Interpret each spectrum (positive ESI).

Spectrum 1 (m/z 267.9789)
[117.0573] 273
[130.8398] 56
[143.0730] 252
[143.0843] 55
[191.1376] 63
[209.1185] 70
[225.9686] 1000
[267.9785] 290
Best ion formula, uncertain: C11H9BrNO2+. The selected precursor is its M+2 isotope peak. Observed at 2.7 min.

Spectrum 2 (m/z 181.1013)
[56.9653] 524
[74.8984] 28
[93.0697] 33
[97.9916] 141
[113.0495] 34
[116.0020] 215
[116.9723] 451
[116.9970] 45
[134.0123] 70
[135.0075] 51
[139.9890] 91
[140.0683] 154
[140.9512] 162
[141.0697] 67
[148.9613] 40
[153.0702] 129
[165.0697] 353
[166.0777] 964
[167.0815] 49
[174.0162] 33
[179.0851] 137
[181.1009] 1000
Ion formula C14H13+; adduct and structure open. Observed at 2.9 min.

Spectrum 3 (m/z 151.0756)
[67.0546] 106 = C5H7+ loss of C4H4O2
[79.0541] 24 = C6H7+ loss of C3H4O2
[95.0856] 234 = C7H11+ loss of C2O2
[105.0697] 29 = C8H9+ loss of CH2O2
[123.0806] 428 = C8H11O+ loss of CO
[151.0755] 1000 = C9H11O2+ (precursor)
Likely formula C9H10O2 ([M+H]+, ion C9H11O2+). Observed at 4.3 min.
Ranked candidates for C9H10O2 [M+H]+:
2-Ethyl-4-(2-furanyl)-2-propenal, CCC(C=O)=Cc1ccco1: 0.12
2-methyl-3-(3-methylfuran-2-yl)prop-2-enal, CC(C=O)=Cc1occc1C: 0.06
other: 0.82

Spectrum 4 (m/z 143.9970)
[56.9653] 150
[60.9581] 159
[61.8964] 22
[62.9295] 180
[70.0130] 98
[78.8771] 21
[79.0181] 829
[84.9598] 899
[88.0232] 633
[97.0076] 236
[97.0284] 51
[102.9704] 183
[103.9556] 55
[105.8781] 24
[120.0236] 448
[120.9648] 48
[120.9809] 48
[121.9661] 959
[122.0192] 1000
By mass alone: 97.0284 C5H5O2+, 79.0181 C5H3O+. Observed at 4.8 min.

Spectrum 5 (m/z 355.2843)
[55.0547] 194 = C4H7+
[57.0339] 67 = C3H5O+
[57.0703] 300 = C4H9+
[67.0546] 125 = C5H7+
[69.0702] 467 = C5H9+
[71.0857] 205 = C5H11+
[81.0699] 444 = C6H9+
[83.0856] 605 = C6H11+
[85.1012] 431 = C6H13+
[93.0698] 62 = C7H9+
[95.0856] 583 = C7H11+
[97.1011] 741 = C7H13+
[99.0805] 60 = C6H11O+
[107.0855] 67 = C8H11+
[109.1011] 187 = C8H13+
[111.1167] 257 = C8H15+
[113.0958] 296 = C7H13O+
[121.1015] 49 = C9H13+
[123.1170] 78 = C9H15+
[125.0962] 49 = C8H13O+
[125.1324] 62 = C9H17+
[133.1010] 67 = C10H13+
[135.1165] 93 = C10H15+
[137.0958] 76 = C9H13O+
[137.1319] 82 = C10H17+
[147.1161] 82 = C11H15+
[149.1328] 73 = C11H17+
[152.1613] 53
[161.1325] 101 = C12H17+
[224.9276] 50
[227.0049] 60
[235.0126] 54
[263.2361] 53 = C18H31O+ loss of C3H8O3
[299.2576] 128 = C18H35O3+ loss of C3H4O
[320.2546] 1000
[355.2817] 301 = C21H39O4+ (precursor)
Ion formula C21H39O4+; adduct and structure open. Observed at 6.6 min.

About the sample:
Organism or sample type: Homo sapiens
Acquired on: Q Exactive
Sample metadata: extract: methanol-water (4:1); material: blood plasma; sampling clock time: 11:15; time: Visit1; method: C18 positive mode Q Exactive; clinical group: sleep deprivation
Project: ONR Primary - Human-Plasma
